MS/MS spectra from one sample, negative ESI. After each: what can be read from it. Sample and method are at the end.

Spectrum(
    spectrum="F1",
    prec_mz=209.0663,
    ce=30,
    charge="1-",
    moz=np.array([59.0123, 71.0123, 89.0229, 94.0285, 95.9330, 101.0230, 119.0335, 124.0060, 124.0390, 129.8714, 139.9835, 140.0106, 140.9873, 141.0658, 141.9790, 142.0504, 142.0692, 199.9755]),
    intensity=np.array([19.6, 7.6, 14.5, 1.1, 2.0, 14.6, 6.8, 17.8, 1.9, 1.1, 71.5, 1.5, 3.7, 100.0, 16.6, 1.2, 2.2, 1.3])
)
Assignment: Ion formula C7H13O7-; adduct and structure open. Some main peaks are unassigned, so the spectrum may be mixed. RT = 1.6 min

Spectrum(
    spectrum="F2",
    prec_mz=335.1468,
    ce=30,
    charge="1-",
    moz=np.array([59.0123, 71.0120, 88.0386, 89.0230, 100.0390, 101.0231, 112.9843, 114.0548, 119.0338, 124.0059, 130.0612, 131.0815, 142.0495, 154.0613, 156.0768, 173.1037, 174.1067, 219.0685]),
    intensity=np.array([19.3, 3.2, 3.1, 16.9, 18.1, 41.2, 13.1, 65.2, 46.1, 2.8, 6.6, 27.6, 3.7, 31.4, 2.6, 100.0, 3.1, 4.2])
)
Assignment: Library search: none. Formula: undetermined. Small ions: 89.0230 C3H5O3-, 59.0123 C2H3O2-. RT = 1.6 min

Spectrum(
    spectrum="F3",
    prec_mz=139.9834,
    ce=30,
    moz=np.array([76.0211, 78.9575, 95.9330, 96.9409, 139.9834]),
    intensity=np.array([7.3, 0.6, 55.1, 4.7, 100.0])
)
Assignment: Tentatively [hydroxysulfonothioyl(methyl)amino]methane, CN(C)S(=O)(O)=S (C2H7NO2S2, [M-H]-). Confidence 0.51. RT = 1.6 min.
Peak formulas, by exact mass: 76.0211: C2H6NS- | 96.9409: HO2S2- | 139.9834: C2H6NO2S2- (precursor)
Ranked candidates for C2H7NO2S2 [M-H]-: [hydroxysulfonothioyl(methyl)amino]methane, CN(C)S(=O)(O)=S: 0.51 | Thiotaurine, NCCS(=O)(O)=S: 0.12 | (hydroxysulfonothioylamino)ethane, CCNS(=O)(O)=S: 0.04 | other: 0.33

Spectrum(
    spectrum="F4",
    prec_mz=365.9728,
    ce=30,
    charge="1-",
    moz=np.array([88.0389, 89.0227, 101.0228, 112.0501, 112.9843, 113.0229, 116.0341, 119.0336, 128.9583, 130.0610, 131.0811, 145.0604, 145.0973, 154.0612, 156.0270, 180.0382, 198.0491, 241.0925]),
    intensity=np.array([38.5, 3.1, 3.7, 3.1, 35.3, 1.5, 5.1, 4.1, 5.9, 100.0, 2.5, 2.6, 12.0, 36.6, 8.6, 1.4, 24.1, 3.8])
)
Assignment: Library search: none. Formula: undetermined. Small ions: 88.0389 C3H6NO2-. RT = 1.6 min

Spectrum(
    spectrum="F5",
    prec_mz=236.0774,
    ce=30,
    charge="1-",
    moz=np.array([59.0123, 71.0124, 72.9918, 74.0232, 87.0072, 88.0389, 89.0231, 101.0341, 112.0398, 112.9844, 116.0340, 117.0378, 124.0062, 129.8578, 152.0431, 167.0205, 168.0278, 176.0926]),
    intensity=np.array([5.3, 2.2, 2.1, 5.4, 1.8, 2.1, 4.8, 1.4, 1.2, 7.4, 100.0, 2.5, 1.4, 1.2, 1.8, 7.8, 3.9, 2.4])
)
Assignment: Ion C8H14NO7-, likely [M-H]- of C8H15NO7; structure open. Confidence 0.89. RT = 1.6 min.
Peak formulas, by exact mass: 59.0123: C2H3O2- | 74.0232: C2H4NO2- | 89.0231: C3H5O3- | 116.0340: C4H6NO3-

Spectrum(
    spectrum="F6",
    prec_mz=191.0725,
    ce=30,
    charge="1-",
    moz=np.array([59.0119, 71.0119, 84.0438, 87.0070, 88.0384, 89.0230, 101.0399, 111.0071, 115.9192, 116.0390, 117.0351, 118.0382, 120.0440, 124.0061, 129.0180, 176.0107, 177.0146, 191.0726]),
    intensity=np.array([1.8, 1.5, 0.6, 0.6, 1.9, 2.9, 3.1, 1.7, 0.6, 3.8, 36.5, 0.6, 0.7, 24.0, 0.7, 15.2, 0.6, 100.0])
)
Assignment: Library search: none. Formula: undetermined. Losses from the precursor: C2H5NO2 to 116.0390. Small ions: 89.0230 C3H5O3-. RT = 1.6 min

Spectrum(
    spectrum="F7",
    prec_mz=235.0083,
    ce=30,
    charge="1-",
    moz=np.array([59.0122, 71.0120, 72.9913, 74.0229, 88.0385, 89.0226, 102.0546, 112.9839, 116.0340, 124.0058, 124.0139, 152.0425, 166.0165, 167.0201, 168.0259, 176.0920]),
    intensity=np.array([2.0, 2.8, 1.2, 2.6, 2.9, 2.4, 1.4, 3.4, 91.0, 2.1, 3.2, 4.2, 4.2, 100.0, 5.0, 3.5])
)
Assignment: Likely Uric acid, O=c1[nH]c(=O)c2[nH]c(O)nc2[nH]1 (C5H4N4O3, [M-H+HCOONa]-). Another ion of the same compound would help confirm this. Confidence 0.72. RT = 1.6 min.
Peak formulas, by exact mass: 167.0201: C5H3N4O3-

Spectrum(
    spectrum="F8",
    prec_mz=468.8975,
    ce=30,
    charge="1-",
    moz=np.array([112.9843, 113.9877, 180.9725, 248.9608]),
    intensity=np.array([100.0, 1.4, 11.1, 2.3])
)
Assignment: Probably not a sample metabolite as such: salt cluster ion, C7H3O10F6Na3K-. Confidence 0.67. RT = 1.5 min

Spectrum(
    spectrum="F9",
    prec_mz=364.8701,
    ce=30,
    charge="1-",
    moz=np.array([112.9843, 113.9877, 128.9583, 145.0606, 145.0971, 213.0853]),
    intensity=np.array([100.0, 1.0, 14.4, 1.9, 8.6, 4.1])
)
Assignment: Likely inorganic or metal-containing ion. Confidence 0.80. RT = 1.5 min

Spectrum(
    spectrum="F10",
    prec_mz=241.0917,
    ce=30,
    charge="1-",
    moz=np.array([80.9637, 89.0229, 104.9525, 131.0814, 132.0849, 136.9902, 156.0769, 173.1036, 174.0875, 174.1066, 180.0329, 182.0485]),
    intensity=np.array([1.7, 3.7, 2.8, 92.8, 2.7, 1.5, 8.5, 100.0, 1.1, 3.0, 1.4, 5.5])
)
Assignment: Likely Arginine, NC(N)=NCCCC(N)C(=O)O (C6H14N4O2, [M-H+HCOONa]-). Likely class: Carboxylic acids and derivatives. Another ion of the same compound would help confirm this. Confidence 0.78. RT = 1.5 min.
Peak formulas, by exact mass: 131.0814: C5H11N2O2- | 156.0769: C6H10N3O2- | 173.1036: C6H13N4O2-

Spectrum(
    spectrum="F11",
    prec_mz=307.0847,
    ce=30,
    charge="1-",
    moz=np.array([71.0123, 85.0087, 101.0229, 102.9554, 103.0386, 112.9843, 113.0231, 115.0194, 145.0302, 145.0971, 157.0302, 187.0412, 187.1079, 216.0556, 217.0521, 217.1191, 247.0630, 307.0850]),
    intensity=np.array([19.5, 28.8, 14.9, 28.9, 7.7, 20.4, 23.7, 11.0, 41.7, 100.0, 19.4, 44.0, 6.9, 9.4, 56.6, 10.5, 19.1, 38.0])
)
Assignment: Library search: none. Formula: undetermined. Losses from the precursor: C2H4O2 to 247.0630, C6H10O5 to 145.0302. Small ions: 103.0386 C4H7O3-, 71.0123 C3H3O2-. RT = 1.5 min

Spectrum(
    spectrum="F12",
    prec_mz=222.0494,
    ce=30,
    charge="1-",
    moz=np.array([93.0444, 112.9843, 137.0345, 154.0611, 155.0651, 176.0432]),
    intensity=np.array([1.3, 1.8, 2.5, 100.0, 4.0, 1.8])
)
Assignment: Likely histidine, NC(Cc1c[nH]cn1)C(=O)O (C6H9N3O2, [M-H+HCOONa]-). Likely class: Carboxylic acids and derivatives. Another ion of the same compound would help confirm this. Confidence 0.82. RT = 1.6 min.
Peak formulas, by exact mass: 154.0611: C6H8N3O2-

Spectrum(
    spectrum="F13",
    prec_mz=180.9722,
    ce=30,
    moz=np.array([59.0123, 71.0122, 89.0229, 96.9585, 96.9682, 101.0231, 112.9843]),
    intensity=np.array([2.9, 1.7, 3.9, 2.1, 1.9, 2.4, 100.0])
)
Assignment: Tentatively Trifluoroacetic acid, O=C(O)C(F)(F)F (C2HF3O2, [M-H+HCOONa]-). Another ion of the same compound would help confirm this. Confidence 0.70. RT = 1.6 min.
Peak formulas, by exact mass: 112.9843: C2F3O2-

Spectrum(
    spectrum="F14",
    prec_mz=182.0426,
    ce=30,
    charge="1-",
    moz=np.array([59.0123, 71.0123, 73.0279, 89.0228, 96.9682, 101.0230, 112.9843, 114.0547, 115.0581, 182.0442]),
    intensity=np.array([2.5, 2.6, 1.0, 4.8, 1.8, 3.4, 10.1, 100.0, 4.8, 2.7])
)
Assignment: Ion C6H9NNaO4-, likely [M-H+HCOONa]- of C5H9NO2; structure open. Another ion of the same compound would help confirm this. Confidence 0.81. RT = 1.6 min.
Peak formulas, by exact mass: 89.0228: C3H5O3- | 112.9843: C2H2NaO4- | 114.0547: C5H8NO2-

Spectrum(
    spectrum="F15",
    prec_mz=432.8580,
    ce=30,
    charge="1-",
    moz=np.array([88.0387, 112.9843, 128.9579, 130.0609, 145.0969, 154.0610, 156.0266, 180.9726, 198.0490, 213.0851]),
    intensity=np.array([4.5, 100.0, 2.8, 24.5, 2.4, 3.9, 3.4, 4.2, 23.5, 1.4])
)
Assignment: Likely inorganic or metal-containing ion. Confidence 0.80. RT = 1.6 min

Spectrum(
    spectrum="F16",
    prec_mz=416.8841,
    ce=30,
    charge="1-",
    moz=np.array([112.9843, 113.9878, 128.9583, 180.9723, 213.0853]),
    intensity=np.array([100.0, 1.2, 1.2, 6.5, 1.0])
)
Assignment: Likely inorganic or metal-containing ion. Confidence 0.80. RT = 1.5 min

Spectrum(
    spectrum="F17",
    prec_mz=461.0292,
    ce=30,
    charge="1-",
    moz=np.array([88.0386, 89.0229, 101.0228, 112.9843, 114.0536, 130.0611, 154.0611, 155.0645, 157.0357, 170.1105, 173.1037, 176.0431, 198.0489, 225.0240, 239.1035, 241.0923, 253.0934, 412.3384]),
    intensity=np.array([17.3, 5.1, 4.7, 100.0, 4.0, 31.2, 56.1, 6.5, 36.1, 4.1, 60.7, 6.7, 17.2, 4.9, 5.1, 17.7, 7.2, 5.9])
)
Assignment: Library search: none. Formula: undetermined. Small ions: 89.0229 C3H5O3-, 88.0386 C3H6NO2-. RT = 1.6 min

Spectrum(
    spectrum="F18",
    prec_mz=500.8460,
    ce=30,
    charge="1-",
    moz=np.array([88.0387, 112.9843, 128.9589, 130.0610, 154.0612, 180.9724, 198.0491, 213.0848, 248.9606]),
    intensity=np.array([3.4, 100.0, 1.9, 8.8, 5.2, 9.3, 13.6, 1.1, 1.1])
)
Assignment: Likely inorganic or metal-containing ion. Confidence 0.80. RT = 1.6 min

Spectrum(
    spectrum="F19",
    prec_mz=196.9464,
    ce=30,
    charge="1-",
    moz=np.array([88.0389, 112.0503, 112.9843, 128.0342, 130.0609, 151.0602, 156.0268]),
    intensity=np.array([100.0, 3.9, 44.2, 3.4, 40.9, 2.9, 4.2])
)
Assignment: Probably not a sample metabolite as such: salt cluster ion, C3H3O6NaK-. A better scan would help confirm this. Confidence 0.95. RT = 1.6 min

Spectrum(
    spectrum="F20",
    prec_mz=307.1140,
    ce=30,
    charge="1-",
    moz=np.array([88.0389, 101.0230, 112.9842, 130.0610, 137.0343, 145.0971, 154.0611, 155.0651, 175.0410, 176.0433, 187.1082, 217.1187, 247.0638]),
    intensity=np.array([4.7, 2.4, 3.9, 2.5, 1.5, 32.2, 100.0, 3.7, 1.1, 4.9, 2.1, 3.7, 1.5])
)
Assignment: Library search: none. Ranked ion formulas (unconfirmed): C11H19N2O8- 0.53. If right, neutral C11H20N2O8, [M-H]-. Under C11H19N2O8-: assigned ions: 145.0971 C6H13N2O2-, 88.0389 C3H6NO2-. The spectrum may be mixed. RT = 1.6 min

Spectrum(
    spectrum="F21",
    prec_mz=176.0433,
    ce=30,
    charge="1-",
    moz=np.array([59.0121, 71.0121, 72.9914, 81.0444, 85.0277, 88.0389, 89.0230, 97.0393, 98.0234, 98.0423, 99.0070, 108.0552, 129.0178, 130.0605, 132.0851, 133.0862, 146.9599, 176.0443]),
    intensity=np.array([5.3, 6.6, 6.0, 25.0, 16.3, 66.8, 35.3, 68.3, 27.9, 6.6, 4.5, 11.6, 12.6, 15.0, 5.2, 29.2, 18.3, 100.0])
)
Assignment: Likely histidine, NC(Cc1c[nH]cn1)C(=O)O (C6H9N3O2, [M+Na-2H]-). Likely class: Carboxylic acids and derivatives. Another ion of the same compound would help confirm this. Confidence 0.83. The spectrum may be mixed. RT = 1.6 min.
Peak formulas, by exact mass: 88.0389: C3H6NO2- | 98.0234: C4H4NO2- | 176.0443: C6H7N3NaO2- (precursor)

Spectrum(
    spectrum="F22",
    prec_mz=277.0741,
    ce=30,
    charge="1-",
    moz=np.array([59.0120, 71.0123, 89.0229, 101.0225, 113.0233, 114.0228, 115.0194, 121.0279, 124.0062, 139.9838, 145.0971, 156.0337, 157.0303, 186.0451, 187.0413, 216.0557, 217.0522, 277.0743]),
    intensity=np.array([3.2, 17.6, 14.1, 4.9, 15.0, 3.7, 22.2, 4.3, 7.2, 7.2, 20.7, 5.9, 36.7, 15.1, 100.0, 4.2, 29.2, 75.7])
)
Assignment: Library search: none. Formula: undetermined. Losses from the precursor: C2H4O2 to 217.0522, C6H10O5 to 115.0194. Small ions: 89.0229 C3H5O3-, 71.0123 C3H3O2-. RT = 1.5 min

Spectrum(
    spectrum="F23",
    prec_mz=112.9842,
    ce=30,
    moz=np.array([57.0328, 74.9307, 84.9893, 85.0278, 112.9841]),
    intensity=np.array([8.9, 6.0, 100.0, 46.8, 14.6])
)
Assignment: Tentative composition C2F3O2-. Confidence 0.52. RT = 1.5 min.
Peak formulas, by exact mass: 84.9893: CF3O- | 112.9841: C2F3O2- (precursor)
Ranked candidates for C2HF3O2 [M-H]-: Trifluoroacetic acid, O=C(O)C(F)(F)F: 0.26 | other: 0.74

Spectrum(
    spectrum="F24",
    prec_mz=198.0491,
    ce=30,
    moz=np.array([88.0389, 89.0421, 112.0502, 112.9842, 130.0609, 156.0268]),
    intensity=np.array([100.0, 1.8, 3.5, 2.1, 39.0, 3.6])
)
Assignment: Ion C5H9N3NaO4-, likely [M-H+HCOONa]- of C4H9N3O2; structure open. Another ion of the same compound would help confirm this. Confidence 0.79. RT = 1.6 min.
Peak formulas, by exact mass: 88.0389: C3H6NO2- | 130.0609: C4H8N3O2-

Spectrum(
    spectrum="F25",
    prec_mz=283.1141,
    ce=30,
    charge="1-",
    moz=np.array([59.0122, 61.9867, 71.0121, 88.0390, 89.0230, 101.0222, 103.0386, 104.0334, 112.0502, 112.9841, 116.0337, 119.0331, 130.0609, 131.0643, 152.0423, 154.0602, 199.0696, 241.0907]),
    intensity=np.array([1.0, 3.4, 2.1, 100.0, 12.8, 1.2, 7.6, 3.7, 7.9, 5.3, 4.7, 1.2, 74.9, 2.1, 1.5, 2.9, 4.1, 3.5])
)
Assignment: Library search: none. Formula: undetermined. Small ions: 103.0386 C4H7O3-, 89.0230 C3H5O3-, 88.0390 C3H6NO2-. RT = 1.6 min

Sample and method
Organism or sample type: Mus musculus
MS platform: Thermo Q Exactive Orbitrap
Study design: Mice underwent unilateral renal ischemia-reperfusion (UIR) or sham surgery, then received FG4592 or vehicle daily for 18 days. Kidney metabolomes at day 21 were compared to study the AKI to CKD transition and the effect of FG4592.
Strain: C57BL/6
Treatment: unilateral ischemia-reperfusion (UIR)
Method: negative mode
Time: day 21 after surgery
Material: kidney
Study: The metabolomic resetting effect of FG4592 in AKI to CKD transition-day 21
